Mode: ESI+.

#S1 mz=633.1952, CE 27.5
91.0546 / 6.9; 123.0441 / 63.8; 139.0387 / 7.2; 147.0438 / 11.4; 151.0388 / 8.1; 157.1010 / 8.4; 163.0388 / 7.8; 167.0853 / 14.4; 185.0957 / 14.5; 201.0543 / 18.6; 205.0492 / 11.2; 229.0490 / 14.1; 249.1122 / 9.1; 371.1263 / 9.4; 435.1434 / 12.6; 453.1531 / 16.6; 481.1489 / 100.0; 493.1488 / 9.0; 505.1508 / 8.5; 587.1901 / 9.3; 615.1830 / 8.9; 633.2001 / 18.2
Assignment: Ion formula probably C34H33O12+. Confidence 0.83.
Peaks:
91.0546 C7H7+
123.0441 C7H7O2+
139.0387 C7H7O3+
147.0438 C9H7O2+
151.0388 C8H7O3+
157.1010 C12H13+
163.0388 C9H7O3+
167.0853 C13H11+
185.0957 C13H13O+
201.0543 C12H9O3+
205.0492 C11H9O4+
229.0490 C13H9O4+
249.1122 C14H17O4+
371.1263 C24H19O4+
435.1434 C25H23O7+
453.1531 C25H25O8+
481.1489 C26H25O9+
493.1488 C27H25O9+
505.1508 C28H25O9+
587.1901 C33H31O10+ (CH2O2 lost)
615.1830 C34H31O11+ (H2O lost)
633.2001 C34H33O12+ precursor

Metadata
Organism listed for the study: Dioscorea bulbifera
Instrument: Q Exactive
Data set: Reference metabolome of Dioscorea bulbifera, several tissues, redundant spectra removed
